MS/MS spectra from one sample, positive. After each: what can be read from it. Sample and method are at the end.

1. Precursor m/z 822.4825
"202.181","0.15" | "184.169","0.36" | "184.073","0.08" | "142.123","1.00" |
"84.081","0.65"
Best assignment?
Fragments with one fitting formula: 142.123 C8H16NO+, 84.081 C5H10N+. Possible markers: 84.081 (lysine or pipecolate immonium). No formula scored well. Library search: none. Observed at 422 s.

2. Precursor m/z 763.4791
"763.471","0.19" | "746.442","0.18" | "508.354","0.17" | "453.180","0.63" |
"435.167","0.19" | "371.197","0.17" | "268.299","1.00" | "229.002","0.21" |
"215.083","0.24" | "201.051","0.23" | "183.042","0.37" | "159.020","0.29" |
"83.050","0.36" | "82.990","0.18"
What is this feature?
Fragments with one fitting formula: 83.050 C5H7O+. No formula scored well. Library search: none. Observed at 433 s.

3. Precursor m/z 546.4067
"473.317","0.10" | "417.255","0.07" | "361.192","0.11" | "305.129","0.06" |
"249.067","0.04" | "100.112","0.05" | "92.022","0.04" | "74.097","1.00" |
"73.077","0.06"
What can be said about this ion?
Fragments with one fitting formula: 74.097 C4H12N+, 73.077 C3H9N2+. No formula scored well. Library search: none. Observed at 451 s.

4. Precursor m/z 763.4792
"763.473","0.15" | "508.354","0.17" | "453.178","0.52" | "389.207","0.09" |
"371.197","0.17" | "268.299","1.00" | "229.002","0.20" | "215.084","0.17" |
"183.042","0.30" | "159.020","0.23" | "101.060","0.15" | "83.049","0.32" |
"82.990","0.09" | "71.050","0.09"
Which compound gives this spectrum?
Fragments with one fitting formula: 101.060 C5H9O2+, 83.049 C5H7O+, 71.050 C4H7O+. No formula scored well. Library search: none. Observed at 464 s.

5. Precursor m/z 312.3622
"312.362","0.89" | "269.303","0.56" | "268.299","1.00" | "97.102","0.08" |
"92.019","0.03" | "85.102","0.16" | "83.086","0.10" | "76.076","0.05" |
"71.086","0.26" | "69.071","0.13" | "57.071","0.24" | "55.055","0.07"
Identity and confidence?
Composition C21H46N+; not identified further. Observed at 469 s.

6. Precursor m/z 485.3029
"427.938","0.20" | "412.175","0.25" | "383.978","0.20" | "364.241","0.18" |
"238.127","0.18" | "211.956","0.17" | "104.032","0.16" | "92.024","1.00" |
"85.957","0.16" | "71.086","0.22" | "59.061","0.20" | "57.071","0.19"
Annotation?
Fragments with one fitting formula: 71.086 C5H11+, 59.061 C2H7N2+. No formula scored well. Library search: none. Observed at 549 s.

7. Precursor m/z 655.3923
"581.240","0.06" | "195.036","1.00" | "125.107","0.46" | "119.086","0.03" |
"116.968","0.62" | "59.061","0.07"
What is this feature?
Fragments with one fitting formula: 125.107 C7H13N2+, 59.061 C2H7N2+. No formula scored well. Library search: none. Observed at 597 s.

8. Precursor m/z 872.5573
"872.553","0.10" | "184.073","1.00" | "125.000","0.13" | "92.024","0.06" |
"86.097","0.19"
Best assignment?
Fragments with one fitting formula: 92.024 C4H2N3+, 86.097 C5H12N+. No formula scored well. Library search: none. Observed at 619 s.

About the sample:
Species: Homo sapiens
Acquired on: Q-Exactive MS
Study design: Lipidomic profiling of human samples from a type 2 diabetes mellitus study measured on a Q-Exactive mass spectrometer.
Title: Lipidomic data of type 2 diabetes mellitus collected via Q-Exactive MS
Tags: metabolomics
Accession: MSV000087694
